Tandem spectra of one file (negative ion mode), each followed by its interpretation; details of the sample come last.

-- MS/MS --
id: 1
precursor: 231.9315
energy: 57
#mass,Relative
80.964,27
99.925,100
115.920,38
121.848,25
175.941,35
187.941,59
Reads as inorganic or metal-containing ion. Confidence 0.80. RT = 121 s

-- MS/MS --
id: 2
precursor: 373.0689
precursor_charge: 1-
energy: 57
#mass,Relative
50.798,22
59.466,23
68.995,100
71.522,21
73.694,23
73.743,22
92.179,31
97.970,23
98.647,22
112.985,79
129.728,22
Tentatively PyroGlu-Met, CSCCC(NC(=O)C1CCC(=O)N1)C(=O)O or a related isomer (C10H16N2O4S, [M+CF3COO]-). Likely class: Carboxylic acids and derivatives. Another ion of the same compound would help confirm this. Confidence 0.66. RT = 125 s

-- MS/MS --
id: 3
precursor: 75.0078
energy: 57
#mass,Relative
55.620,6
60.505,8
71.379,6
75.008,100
The ion is C2H3O3-. This scan alone may not settle the call. RT = 123 s

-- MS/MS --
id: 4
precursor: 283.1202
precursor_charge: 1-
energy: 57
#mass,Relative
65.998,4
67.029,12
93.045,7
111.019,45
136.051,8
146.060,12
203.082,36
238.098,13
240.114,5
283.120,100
Likely CYCLO(-HIS-PHE), O=C1NC(Cc2cnc[nH]2)C(=O)NC1Cc1ccccc1 or a close isomer (C15H16N4O2, [M-H]-). Likely class: Carboxylic acids and derivatives. Confidence 0.74. RT = 124 s.
Structure candidates for C15H16N4O2 [M-H]-, most likely first: CYCLO(-HIS-PHE), O=C1NC(Cc2cnc[nH]2)C(=O)NC1Cc1ccccc1 0.74; none of these 0.26

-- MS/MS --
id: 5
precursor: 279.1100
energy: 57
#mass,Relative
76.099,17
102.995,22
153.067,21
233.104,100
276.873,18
Best ion formula, uncertain: C12H15N4O4-. Confidence 0.79. RT = 127 s

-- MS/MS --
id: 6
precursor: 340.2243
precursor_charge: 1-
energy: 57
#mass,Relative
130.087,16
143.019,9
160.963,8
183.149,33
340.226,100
Tentatively diprotin A, CCC(C)C(N)C(=O)N1CCCC1C(=O)NC(C(=O)O)C(C)CC or a related isomer (C17H31N3O4, [M-H]-). Confidence 0.51. RT = 125 s.
Structure candidates for C17H31N3O4 [M-H]-, most likely first: diprotin A, CCC(C)C(N)C(=O)N1CCCC1C(=O)NC(C(=O)O)C(C)CC 0.51; none of these 0.49

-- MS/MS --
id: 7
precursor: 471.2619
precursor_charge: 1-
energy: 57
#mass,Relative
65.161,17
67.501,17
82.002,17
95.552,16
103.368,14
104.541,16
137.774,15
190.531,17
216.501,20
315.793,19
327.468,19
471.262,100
Best ion formula, uncertain: C25H35N4O5-. Another ion of the same compound would help confirm this. Much of the strong signal is not assigned to this ion. RT = 122 s

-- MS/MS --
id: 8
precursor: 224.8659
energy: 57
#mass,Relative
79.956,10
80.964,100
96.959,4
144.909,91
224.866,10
Reads as inorganic or metal-containing ion. Confidence 0.80. RT = 123 s

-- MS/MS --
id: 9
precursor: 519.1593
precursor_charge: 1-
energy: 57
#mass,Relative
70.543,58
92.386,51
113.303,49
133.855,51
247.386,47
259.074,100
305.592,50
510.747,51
The ion is C20H31N4O8S2-. Another ion of the same compound would help confirm this. Much of the strong signal is not assigned to this ion. RT = 126 s

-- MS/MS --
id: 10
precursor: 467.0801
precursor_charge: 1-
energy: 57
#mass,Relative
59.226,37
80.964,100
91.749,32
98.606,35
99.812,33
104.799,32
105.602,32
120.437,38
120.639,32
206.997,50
Reads as inorganic or metal-containing ion. This scan alone may not settle the call. Confidence 0.78. RT = 125 s

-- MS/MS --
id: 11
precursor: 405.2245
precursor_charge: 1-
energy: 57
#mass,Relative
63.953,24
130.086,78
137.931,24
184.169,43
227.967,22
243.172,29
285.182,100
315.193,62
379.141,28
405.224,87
Likely formula C18H34N2O8 ([M-H]-, ion C18H33N2O8-). Confidence 0.78. RT = 127 s

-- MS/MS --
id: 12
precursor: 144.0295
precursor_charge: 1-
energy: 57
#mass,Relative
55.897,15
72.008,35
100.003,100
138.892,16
Likely formula C5H7NO4 ([M-H]-, ion C5H6NO4-). Confidence 0.74. RT = 126 s.
Structure candidates for C5H7NO4 [M-H]-, most likely first: 4,6-dihydroxypiperidine-2,3-dione, O=C1NC(O)CC(O)C1=O 0.09; (2-ethenoxy-2-oxoethyl)carbamic acid, C=COC(=O)CNC(=O)O 0.06; (ethenoxycarbonylamino) acetate, C=COC(=O)NOC(C)=O 0.03; none of these 0.82

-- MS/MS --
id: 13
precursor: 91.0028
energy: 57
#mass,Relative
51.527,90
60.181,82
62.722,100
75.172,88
Reads as inorganic or metal-containing ion. This scan alone may not settle the call. Confidence 0.78. RT = 121 s

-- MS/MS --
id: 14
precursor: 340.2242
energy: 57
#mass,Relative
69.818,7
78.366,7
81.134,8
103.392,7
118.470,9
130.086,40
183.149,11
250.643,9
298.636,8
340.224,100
Tentatively diprotin A, CCC(C)C(N)C(=O)N1CCCC1C(=O)NC(C(=O)O)C(C)CC or a related isomer (C17H31N3O4, [M-H]-). RT = 121 s

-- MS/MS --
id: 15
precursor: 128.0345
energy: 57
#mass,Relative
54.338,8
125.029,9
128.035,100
Best ion formula, uncertain: C5H6NO3-. This scan alone may not settle the call. RT = 124 s

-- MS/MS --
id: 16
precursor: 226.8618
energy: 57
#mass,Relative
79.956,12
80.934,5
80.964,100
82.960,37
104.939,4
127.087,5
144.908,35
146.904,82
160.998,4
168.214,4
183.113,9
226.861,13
Reads as inorganic or metal-containing ion. Confidence 0.80. The spectrum may be mixed. RT = 124 s

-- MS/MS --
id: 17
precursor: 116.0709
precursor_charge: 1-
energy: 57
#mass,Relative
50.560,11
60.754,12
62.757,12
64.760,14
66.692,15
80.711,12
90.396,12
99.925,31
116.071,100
The ion is C5H10NO2-. This scan alone may not settle the call. RT = 125 s

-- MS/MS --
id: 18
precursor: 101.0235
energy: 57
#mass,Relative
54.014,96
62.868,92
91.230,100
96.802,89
Best ion formula, uncertain: C4H5O3-. This scan alone may not settle the call. Much of the strong signal is not assigned to this ion. RT = 121 s

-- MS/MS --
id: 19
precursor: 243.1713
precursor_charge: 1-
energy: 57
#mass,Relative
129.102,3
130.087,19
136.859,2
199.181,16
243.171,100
Likely formula C12H24N2O3 ([M-H]-, ion C12H23N2O3-). Likely class: Carboxylic acids and derivatives. Confidence 1.00. RT = 124 s.
Structure candidates for C12H24N2O3 [M-H]-, most likely first: Leucylleucine, CC(C)CC(N)C(=O)NC(CC(C)C)C(=O)O 0.30; H-Leu-Ile-OH, CCC(C)C(NC(=O)C(N)CC(C)C)C(=O)O 0.13; H-Ile-Leu-OH, CCC(C)C(N)C(=O)NC(CC(C)C)C(=O)O 0.05; Isoleucylisoleucine, CCC(C)C(N)C(=O)NC(C(=O)O)C(C)CC 0.04; none of these 0.48

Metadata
MS platform: Thermo Q Exactive HF hybrid Orbitrap
Treatment: Tetrahydrozolinehydrochloride
Dose: 20 µM
Medium: Brain Heart Infusion
Material: bacterial growth medium
Run type: medium control
This injection: sample source: bacterial growth media
Title: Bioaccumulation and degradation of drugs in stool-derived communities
